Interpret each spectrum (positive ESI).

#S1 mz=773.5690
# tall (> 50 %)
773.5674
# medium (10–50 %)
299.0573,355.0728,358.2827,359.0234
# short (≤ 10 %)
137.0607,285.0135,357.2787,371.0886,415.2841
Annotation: Best ion formula, uncertain: C48H78NaO6+. Another ion of the same compound would help confirm this. Eluted at 15.8 min.

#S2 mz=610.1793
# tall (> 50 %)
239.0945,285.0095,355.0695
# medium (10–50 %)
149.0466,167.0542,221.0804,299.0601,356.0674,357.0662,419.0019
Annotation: Reads as siloxane background ion. This scan alone may not settle the call. Confidence 0.92. Eluted at 15.4 min.

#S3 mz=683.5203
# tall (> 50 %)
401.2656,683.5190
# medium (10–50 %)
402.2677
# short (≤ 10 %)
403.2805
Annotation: C41H72NaO6+; most likely C41H72O6 as [M+Na]+. No structure assigned. This scan alone may not settle the call. Confidence 0.76. Eluted at 17.0 min.
Assigned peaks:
- 401.2656 C23H38NaO4+
- 403.2805 C23H40NaO4+
- 683.5190 C41H72NaO6+ (precursor)

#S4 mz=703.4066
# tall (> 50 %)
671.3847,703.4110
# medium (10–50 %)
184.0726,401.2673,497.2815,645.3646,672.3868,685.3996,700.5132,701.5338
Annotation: Precursor loses H2O to 685.3996, CH4O to 671.3847. Ranked ion formulas (unconfirmed): C41H61NaO6P+ 0.11. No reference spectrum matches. Eluted at 15.5 min.

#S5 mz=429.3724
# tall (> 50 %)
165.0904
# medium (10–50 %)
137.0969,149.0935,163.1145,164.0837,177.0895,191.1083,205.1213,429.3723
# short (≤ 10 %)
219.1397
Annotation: The ion is C29H49O2+. Class: Prenol lipids. This scan alone may not settle the call. Confidence 0.94. Eluted at 16.3 min.
Chance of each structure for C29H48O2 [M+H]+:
- C=C(C)CCCC(C)CCCC(C)CCCC1(C)CCc2c(C)c(O)c(C)c(C)c2O1, p=0.30
- C=C(C)C(CCC(C)CCCC(C)C)CCC1(C)CCc2c(C)c(O)c(C)c(C)c2O1, p=0.03
- other, p=0.67
Assigned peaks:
- 164.0837 C10H12O2+•
- 165.0904 C10H13O2+
- 205.1213 C13H17O2+
- 429.3723 C29H49O2+ (precursor)

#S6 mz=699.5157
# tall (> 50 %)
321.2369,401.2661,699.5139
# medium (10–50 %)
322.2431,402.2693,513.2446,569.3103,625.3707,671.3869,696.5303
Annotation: Best ion formula, uncertain: C41H72NaO7+. This scan alone may not settle the call. Eluted at 15.5 min.

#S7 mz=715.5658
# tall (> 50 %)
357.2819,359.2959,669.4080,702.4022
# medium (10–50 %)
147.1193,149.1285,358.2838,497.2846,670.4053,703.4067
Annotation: No formula scored well. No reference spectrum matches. Eluted at 15.8 min.

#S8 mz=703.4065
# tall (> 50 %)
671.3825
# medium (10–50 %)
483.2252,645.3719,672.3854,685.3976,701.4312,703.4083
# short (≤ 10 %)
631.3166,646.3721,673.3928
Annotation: Precursor loses H2O to 685.3976, CH4O to 671.3825. No formula scored well. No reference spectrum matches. Eluted at 16.2 min.

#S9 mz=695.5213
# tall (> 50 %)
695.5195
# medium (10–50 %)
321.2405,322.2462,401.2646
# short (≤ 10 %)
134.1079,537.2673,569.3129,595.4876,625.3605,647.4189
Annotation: Best ion formula, uncertain: C42H72NaO6+. Another ion of the same compound would help confirm this. Confidence 0.89. Eluted at 15.5 min.
Assigned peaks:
- 134.1079 C10H14+•
- 401.2646 C23H38NaO4+
- 695.5195 C42H72NaO6+ (precursor)

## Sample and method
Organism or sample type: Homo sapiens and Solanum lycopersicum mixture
Instrument: maXis
Sample: material: mixture of human serum (NIST SRM 1950), human fecal extracts and tomato seedling extract; extract: 70/30 methanol/water, SPE Oasis HLB; serum percent: 20
Data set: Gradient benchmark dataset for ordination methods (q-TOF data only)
